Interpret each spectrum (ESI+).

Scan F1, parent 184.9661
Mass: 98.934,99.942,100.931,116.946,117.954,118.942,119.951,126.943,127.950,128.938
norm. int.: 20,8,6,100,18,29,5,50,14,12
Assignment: Reads as inorganic or metal-containing ion. Retention time: 9.3 min.

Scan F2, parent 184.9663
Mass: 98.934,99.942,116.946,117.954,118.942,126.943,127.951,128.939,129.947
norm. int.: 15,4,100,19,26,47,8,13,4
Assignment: Reads as inorganic or metal-containing ion. Retention time: 9.4 min.

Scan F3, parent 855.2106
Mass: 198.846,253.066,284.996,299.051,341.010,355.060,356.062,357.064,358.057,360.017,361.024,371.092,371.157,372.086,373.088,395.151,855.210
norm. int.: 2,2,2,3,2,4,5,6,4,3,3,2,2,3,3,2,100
ann: -,-,-,C14H12NaO6+,-,-,-,C9H18NaO13+,-,-,-,C23H15O5+,-,-,-,-,C42H40NaO18+ (precursor)
Assignment: Best ion formula, uncertain: C42H40NaO18+. Retention time: 7.7 min.

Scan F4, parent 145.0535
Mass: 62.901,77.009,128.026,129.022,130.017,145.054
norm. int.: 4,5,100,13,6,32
ann: -,-,C6H7ClN+ (loss of NH3),C5H6ClN2+ (loss of CH4),-,C6H10ClN2+ (precursor)
Assignment: Best ion formula, uncertain: C6H10ClN2+. A better scan would help confirm this. Retention time: 7.1 min.

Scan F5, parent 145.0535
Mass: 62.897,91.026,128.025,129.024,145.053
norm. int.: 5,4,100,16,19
ann: -,-,C6H7ClN+ (loss of NH3),-,C6H10ClN2+ (precursor)
Assignment: Best ion formula, uncertain: C6H10ClN2+. A better scan would help confirm this. Retention time: 7.0 min.

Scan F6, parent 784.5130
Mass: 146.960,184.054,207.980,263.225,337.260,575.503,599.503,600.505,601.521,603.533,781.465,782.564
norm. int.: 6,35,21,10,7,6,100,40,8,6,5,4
ann: -,-,-,C17H29NO+•,-,-,-,-,C39H69O4+ (loss of CH7NNaO6P),-,-,-
Assignment: Probably PS 34:1, C40H76NO10P, as [M+Na]+. This ion alone may not settle the call. Retention time: 6.5 min.

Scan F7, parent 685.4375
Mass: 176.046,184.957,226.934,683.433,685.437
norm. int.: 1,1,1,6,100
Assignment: The ion is C42H63NaO4P+. This ion alone may not settle the call. Retention time: 8.5 min.

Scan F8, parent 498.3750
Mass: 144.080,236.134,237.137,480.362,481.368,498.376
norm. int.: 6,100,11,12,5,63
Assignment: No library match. No confident formula. Mass differences fit H2O to 480.362. Small ions: 144.080 C10H10N+. Retention time: 5.1 min.

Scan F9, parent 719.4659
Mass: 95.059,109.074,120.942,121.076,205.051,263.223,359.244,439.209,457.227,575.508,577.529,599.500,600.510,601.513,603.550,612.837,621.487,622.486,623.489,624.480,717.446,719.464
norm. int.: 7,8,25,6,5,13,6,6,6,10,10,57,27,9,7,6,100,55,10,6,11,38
ann: -,-,-,-,-,C14H31O4+,-,-,-,-,-,C37H68NaO4+ (loss of C2HO4P),-,-,-,-,C39H66NaO4+ (loss of H3PO4),-,-,-,-,C39H69NaO8P+ (precursor)
Assignment: Best ion formula, uncertain: C39H69NaO8P+. Retention time: 6.6 min.

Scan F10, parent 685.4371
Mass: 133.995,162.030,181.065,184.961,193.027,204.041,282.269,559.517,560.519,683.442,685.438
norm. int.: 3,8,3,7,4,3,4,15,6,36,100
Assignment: Best ion formula, uncertain: C42H63NaO4P+. This ion alone may not settle the call. Retention time: 8.8 min.

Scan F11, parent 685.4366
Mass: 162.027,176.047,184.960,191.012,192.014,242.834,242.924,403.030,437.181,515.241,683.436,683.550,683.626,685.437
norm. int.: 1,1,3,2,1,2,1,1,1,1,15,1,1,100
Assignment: Best ion formula, uncertain: C42H63NaO4P+. This ion alone may not settle the call. Retention time: 8.4 min.

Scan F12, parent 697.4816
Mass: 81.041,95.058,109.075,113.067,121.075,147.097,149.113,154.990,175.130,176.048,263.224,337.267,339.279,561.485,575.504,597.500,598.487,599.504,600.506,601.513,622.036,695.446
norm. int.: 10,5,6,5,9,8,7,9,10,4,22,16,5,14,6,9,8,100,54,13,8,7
ann: -,-,-,-,-,-,-,C6H4O3P+,-,-,-,-,-,C36H65O4+ (loss of C3H5O4P),C37H67O4+ (loss of C2H3O4P),C36H70O4P+ (loss of C3O4),-,C39H67O4+ (loss of H3PO4),-,-,-,-
Assignment: C39H70O8P+; most likely C39H69O8P as [M+H]+. No structure assigned. Class: Glycerophospholipids. Retention time: 6.6 min.

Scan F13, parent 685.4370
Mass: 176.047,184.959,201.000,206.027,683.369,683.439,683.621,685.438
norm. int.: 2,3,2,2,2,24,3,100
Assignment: Best ion formula, uncertain: C42H63NaO4P+. This ion alone may not settle the call. Retention time: 8.4 min.

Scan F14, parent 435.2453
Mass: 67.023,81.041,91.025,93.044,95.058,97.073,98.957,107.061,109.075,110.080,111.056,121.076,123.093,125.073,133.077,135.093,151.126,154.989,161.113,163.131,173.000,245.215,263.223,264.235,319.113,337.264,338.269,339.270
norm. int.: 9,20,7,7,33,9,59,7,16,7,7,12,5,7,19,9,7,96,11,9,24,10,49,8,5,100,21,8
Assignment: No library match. No confident formula. Small ions: 121.076 C7H9N2+, 107.061 C6H7N2+, 93.044 C5H5N2+. Retention time: 5.1 min.

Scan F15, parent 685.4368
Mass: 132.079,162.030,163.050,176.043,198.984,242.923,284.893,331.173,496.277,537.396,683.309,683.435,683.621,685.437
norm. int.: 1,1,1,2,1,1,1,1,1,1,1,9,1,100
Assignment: The ion is C42H63NaO4P+. This ion alone may not settle the call. Retention time: 8.4 min.

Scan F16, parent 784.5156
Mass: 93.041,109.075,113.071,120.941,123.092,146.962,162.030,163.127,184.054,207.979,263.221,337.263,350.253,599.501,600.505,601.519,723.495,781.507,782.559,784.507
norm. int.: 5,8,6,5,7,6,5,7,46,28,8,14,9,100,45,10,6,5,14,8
ann: -,-,-,-,-,-,C3H10NNaO3P+,-,-,-,C14H31O4+,-,C17H36NO6+,-,-,-,C39H73NaO8P+ (loss of CH3NO2),-,-,C40H76NNaO10P+ (precursor)
Assignment: Probably PS 34:1, C40H76NO10P, as [M+Na]+. This ion alone may not settle the call. Retention time: 6.5 min.

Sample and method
Sample origin: Postia ptychogaster
Mass spectrometer: impact HD
Study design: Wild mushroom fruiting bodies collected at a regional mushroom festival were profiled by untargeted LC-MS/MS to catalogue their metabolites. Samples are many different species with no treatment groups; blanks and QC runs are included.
Material: mushroom fruiting body tissue
Setting: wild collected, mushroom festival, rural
Extract: methanol
Study: Mount Pisgah Mushrooms 2019 Samples
